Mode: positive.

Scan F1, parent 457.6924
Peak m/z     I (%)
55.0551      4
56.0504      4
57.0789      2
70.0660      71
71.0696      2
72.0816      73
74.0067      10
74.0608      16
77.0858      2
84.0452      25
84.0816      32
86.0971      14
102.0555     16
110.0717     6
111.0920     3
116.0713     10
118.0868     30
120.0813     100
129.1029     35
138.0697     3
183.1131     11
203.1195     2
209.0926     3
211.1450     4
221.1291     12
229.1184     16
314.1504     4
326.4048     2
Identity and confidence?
Small ions: 129.1029 C6H13N2O+, 120.0813 C8H10N+, 118.0868 C5H12NO2+, 116.0713 C5H10NO2+, 110.0717 C5H8N3+, 102.0555 C4H8NO2+, 86.0971 C5H12N+, 84.0816 C5H10N+, 84.0452 C4H6NO+, 74.0608 C3H8NO+. Observed at 6.5 min.

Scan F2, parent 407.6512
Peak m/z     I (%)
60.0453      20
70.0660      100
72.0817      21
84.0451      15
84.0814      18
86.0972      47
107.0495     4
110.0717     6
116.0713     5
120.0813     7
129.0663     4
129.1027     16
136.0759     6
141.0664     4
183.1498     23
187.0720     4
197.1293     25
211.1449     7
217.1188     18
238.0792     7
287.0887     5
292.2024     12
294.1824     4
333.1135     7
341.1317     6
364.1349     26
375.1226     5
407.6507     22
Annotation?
Small ions: 136.0759 C8H10NO+, 129.1027 C6H13N2O+, 120.0813 C8H10N+, 110.0717 C5H8N3+, 86.0972 C5H12N+, 84.0814 C5H10N+, 84.0451 C4H6NO+. Observed at 6.6 min.

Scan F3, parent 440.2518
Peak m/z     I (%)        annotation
70.0660      100          C4H8N+
71.0693      15
72.0816      5            C4H10N+
84.0816      15           C5H10N+
86.0972      11           C5H12N+
98.0971      21           C6H12N+
102.0557     3
110.0719     2
129.1028     3
143.1184     2
167.0820     2
167.1548     33           C10H19N2+
183.1499     13           C10H19N2O+
184.1533     5
195.1497     21           C11H19N2O+
211.1448     3
212.1031     2
212.1486     2
223.1447     25           C12H19N2O2+
226.1555     2
229.1553     58           C11H21N2O3+
230.1140     2
230.1589     31
244.1300     6            C10H18N3O4+ (C10H16N2O2 lost)
303.0927     1
327.2102     3
351.2030     8            C17H27N4O4+ (C3H7NO2 lost)
440.2528     8            C20H34N5O6+ (precursor)
What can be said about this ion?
C20H34N5O6+; most likely C20H33N5O6 as [M+H]+. No structure assigned. Likely class: Polypeptides. A better scan would help confirm this. Observed at 6.7 min.
Structure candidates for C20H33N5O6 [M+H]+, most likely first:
  CC(C)C(NC(=O)C1CCCN1)C(=O)N1CCCC1C(=O)NC(CCC(N)=O)C(=O)O (in silico): 0.07
  CC(C)C(N)C(=O)N1CCCC1C(=O)N1CCCC1C(=O)NC(CCC(N)=O)C(=O)O (in silico): 0.03
  other: 0.90

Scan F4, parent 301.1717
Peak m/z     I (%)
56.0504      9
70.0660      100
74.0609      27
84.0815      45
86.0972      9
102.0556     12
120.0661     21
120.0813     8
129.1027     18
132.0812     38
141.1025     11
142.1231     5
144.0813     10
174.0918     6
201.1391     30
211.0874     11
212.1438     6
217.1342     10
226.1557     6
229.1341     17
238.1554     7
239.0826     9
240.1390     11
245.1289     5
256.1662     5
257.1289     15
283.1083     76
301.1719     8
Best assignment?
Small ions: 144.0813 C10H10N+, 142.1231 C8H16NO+, 132.0812 C9H10N+, 129.1027 C6H13N2O+, 120.0813 C8H10N+, 120.0661 C4H10NO3+, 102.0556 C4H8NO2+, 86.0972 C5H12N+, 84.0815 C5H10N+. Observed at 6.8 min.

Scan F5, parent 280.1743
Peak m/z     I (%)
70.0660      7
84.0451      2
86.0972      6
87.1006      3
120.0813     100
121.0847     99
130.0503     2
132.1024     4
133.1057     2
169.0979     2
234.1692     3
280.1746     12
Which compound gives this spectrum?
Best ion formula, uncertain: C15H23N2O3+. What was isolated is the M+1 isotope of that ion. Observed at 6.9 min.

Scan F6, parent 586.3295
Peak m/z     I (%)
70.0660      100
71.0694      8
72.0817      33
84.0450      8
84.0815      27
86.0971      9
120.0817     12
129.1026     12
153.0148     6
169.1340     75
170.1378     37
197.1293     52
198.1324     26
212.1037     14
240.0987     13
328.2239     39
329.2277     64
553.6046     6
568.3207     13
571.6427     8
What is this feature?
Best ion formula, uncertain: C26H45N6O9+. What was isolated is the M+1 isotope of that ion. Observed at 6.9 min.

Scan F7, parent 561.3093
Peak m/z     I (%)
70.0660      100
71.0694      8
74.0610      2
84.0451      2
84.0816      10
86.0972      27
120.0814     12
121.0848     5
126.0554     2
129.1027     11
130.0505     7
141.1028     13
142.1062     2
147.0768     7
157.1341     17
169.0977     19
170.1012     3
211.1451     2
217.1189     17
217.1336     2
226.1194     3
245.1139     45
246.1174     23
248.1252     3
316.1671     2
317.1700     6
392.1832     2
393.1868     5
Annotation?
Small ions: 169.0977 C8H13N2O2+, 157.1341 C8H17N2O+, 147.0768 C5H11N2O3+, 141.1028 C7H13N2O+, 130.0505 C5H8NO3+, 129.1027 C6H13N2O+, 120.0814 C8H10N+, 86.0972 C5H12N+, 84.0816 C5H10N+. Observed at 7.0 min.

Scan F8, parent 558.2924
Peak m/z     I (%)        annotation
66.0945      2
70.0660      100          C4H8N+
72.0816      3
84.0451      5            C4H6NO+
86.0971      4
98.0605      3
101.0715     17           C4H9N2O+
110.0719     41           C5H8N3+
129.1025     4            C6H13N2O+
155.0932     13           C6H11N4O+
160.0634     3
181.0976     17           C9H13N2O2+
183.1498     4            C10H19N2O+
209.0927     4            C10H13N2O3+
212.9141     3
217.9757     3
235.1193     32
249.0989     4
263.1393     5            C14H19N2O3+
266.1249     18
278.1508     71           C14H20N3O3+
330.1938     7            C17H24N5O2+
350.7723     3
360.1927     7            C19H26N3O4+ (C9H14N2O3 lost)
363.1779     13
405.7227     5
419.7213     4
420.2219     4
What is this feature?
Best ion formula, uncertain: C28H40N5O7+. This spectrum alone may not be enough to confirm it. Observed at 7.0 min.

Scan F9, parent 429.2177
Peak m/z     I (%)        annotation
60.0453      12           C2H6NO+
70.0660      80           C4H8N+
72.0816      7            C4H10N+
75.0271      8            C3H7S+
84.0815      18           C5H10N+
86.0971      24           C5H12N+
98.0972      4            C6H12N+
105.0665     12           C3H9N2O2+
116.0533     57           C5H10NS+
120.0814     4
129.1029     12           C6H13N2O+
155.1184     3
167.0820     4            C8H11N2O2+
185.1111     69           C9H17N2S+
213.1063     42           C10H17N2OS+
215.1394     27           C10H19N2O3+
216.0983     4
216.1348     3
217.1343     2
229.1369     12           C11H21N2OS+
241.1010     100          C11H17N2O2S+ (C8H16N2O3 lost)
257.1317     9
326.1896     4
332.1624     2
354.1852     14           C17H28N3O3S+ (C2H5NO2 lost)
359.0285     3
372.2631     2
429.2166     22           C19H33N4O5S+ (precursor)
Which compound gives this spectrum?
Best ion formula, uncertain: C19H33N4O5S+. Observed at 7.2 min.

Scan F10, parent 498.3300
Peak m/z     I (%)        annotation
70.0660      100          C4H8N+
71.0692      5
72.0817      17           C4H10N+
84.0815      72           C5H10N+
86.0971      28           C5H12N+
110.0718     23           C5H8N3+
116.0711     32           C5H10NO2+
120.0813     6            C8H10N+
129.1026     62           C6H13N2O+
153.1029     10           C8H13N2O+
171.1132     59           C8H15N2O2+
183.1501     18           C10H19N2O+
185.1653     17           C10H21N2O+
197.1647     9            C11H21N2O+
213.1603     11           C11H21N2O2+
217.1340     11           C13H17N2O+
229.1549     11           C11H21N2O3+
231.1241     6
242.1867     6            C12H24N3O2+
252.1712     45           C13H22N3O2+
256.2020     5            C13H26N3O2+
266.1866     14           C14H24N3O2+
270.1817     58           C13H24N3O3+
284.1974     41           C14H26N3O3+
353.2086     5            C18H29N2O5+ (C6H15N3O lost)
355.2714     36           C18H35N4O3+ (C6H9NO3 lost)
383.2662     95           C19H35N4O4+ (C5H9NO2 lost)
498.3316     30           C24H44N5O6+ (precursor)
Best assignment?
C24H44N5O6+; most likely C24H43N5O6 as [M+H]+. No structure assigned. Observed at 7.2 min.

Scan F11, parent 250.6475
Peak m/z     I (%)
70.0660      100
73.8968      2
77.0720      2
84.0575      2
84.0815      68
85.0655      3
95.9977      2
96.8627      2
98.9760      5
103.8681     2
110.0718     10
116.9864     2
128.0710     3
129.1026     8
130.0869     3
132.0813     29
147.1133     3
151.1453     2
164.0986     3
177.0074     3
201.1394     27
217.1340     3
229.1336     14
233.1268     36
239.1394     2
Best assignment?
Unknown. Observed at 7.3 min.

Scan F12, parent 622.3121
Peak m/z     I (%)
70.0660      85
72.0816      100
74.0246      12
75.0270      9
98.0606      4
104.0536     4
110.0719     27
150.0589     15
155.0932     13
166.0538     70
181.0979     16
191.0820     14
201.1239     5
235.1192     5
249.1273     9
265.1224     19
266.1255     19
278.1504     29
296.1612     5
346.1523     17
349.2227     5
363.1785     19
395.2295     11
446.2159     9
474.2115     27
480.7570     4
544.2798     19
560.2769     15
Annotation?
Small ions: 155.0932 C6H11N4O+, 110.0719 C5H8N3+. Observed at 7.4 min.

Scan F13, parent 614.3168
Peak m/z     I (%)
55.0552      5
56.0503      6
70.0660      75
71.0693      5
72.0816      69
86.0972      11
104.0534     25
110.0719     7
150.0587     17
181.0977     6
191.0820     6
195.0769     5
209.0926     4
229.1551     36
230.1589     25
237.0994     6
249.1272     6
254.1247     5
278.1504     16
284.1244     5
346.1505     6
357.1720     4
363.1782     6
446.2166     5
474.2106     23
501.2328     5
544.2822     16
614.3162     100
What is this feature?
Small ions: 110.0719 C5H8N3+, 86.0972 C5H12N+. Observed at 7.4 min.

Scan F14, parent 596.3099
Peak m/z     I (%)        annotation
70.0660      46           C4H8N+
83.0499      4            C5H7O+
84.0815      6            C5H10N+
110.0607     19           C6H8NO+
111.0446     15           C6H7O2+
128.0712     5            C6H10NO2+
129.1028     5            C6H13N2O+
178.0870     20           C10H12NO2+
206.0818     5            C11H12NO3+
210.0918     4            C14H12NO+
217.1344     5            C13H17N2O+
226.1191     6            C10H16N3O3+
228.1022     41           C14H14NO2+
244.1659     11           C11H22N3O3+
255.1137     25           C15H15N2O2+
255.1347     11           C12H19N2O4+
306.1823     11           C16H24N3O3+
325.1554     77           C19H21N2O3+
329.1820     4
334.1778     12           C17H24N3O4+
352.1874     69           C17H26N3O5+
353.1488     5
403.2344     5            C21H31N4O4+ (C10H11NO3 lost)
461.3979     4
499.2552     7
562.3041     4
578.2990     39           C31H40N5O6+ (H2O lost)
596.3096     100          C31H42N5O7+ (precursor)
What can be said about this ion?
C31H42N5O7+; most likely C31H41N5O7 as [M+H]+. No structure assigned. Observed at 7.4 min.

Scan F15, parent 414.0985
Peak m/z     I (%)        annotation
70.0660      62
72.0816      6
84.0816      4
86.0972      12
116.0712     41
120.0814     3
127.0872     10
129.1028     5
140.0710     3
181.0294     5
215.0499     17
225.0190     70
227.0499     12
233.0601     4
242.7824     3
243.0295     45           C13H7O5+ (C11H9NO lost)
245.0607     18           C17H9O2+ (C7H7NO4 lost)
261.0416     4
261.0550     18           C17H9O3+ (C7H7NO3 lost)
279.0672     4
280.0838     4
310.0882     10           C21H12NO2+ (C3H4O4 lost)
318.0940     3
329.2672     3
342.7059     4
354.0768     77           C22H12NO4+ (C2H4O2 lost)
372.0875     100          C22H14NO5+ (C2H2O lost)
390.0970     18
Which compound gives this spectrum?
Best ion formula, uncertain: C24H16NO6+. Observed at 7.5 min.

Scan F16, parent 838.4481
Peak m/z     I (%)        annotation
70.0659      82           C4H8N+
124.9390     8
135.9782     9
155.0818     38           C7H11N2O2+
164.2001     7
183.1499     57           C10H19N2O+
205.1258     7
217.1345     17           C13H17N2O+
230.1143     41           C9H16N3O4+
235.1186     7            C10H19O6+
245.1289     11           C14H17N2O2+
252.1346     28           C12H18N3O3+
310.9873     9
337.2245     100          C17H29N4O3+
347.0298     8
365.2187     41
379.9114     8
386.9608     8
414.2712     8
473.4257     8
477.0360     10
547.2684     9
594.3261     33           C27H44N7O8+
609.3431     15
703.1321     8
761.6886     10
795.2723     8
838.4420     9            C41H60N9O10+ (precursor)
Identity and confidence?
C41H60N9O10+; most likely C41H59N9O10 as [M+H]+. No structure assigned. Observed at 7.5 min.
Structure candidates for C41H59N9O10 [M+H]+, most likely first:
  CCC(C)C(NC(=O)C1CCCN1C(=O)CNC(=O)C1CCCN1C(=O)C(Cc1ccccc1)NC(=O)C1CCCN1)C(=O)N1CCCC1C(=O)NC(CC(N)=O)C(=O)O: 0.42
  CC(C)CC(NC(=O)C1CCCN1C(=O)CNC(=O)C1CCCN1C(=O)C(Cc1ccccc1)NC(=O)C1CCCN1)C(=O)N1CCCC1C(=O)NC(CC(N)=O)C(=O)O (in silico): 0.03
  other: 0.55

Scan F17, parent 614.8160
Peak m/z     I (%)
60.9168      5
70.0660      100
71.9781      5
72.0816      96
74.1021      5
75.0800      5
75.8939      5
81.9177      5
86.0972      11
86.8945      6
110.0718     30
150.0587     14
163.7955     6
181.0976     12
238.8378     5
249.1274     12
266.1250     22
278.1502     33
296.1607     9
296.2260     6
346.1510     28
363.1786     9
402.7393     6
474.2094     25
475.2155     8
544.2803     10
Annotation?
Small ions: 110.0718 C5H8N3+, 86.0972 C5H12N+. Observed at 7.7 min.

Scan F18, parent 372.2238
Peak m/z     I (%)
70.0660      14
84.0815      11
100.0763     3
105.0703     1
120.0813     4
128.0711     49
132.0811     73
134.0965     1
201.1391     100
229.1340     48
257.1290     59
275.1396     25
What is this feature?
Small ions: 132.0811 C9H10N+, 128.0711 C6H10NO2+, 84.0815 C5H10N+. Observed at 7.8 min.

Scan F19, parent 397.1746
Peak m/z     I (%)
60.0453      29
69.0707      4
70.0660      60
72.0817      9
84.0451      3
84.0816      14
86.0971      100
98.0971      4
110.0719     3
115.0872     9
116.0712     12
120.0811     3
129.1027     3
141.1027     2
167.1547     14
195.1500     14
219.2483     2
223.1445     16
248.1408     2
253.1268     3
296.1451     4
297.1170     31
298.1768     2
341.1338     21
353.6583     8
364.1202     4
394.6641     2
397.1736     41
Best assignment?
Small ions: 167.1547 C10H19N2+, 116.0712 C5H10NO2+, 115.0872 C5H11N2O+, 86.0971 C5H12N+, 84.0816 C5H10N+. Observed at 7.9 min.

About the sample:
Organism: Bacillus simplex
Acquired on: Q Exactive
Study design: Soil bacterial isolates from a citizen-science antibiotic discovery project were grown and extracted for LC-MS/MS. The dataset was used to mine non-ribosomal peptides by matching spectra to genomes. Runs are one per strain plus blanks or controls, with no treatment groups.
Preparation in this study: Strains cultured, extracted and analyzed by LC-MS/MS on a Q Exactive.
Strain: TAGEM15-70-B13
Dataset: Tiny Earth JGI strains Batch 1
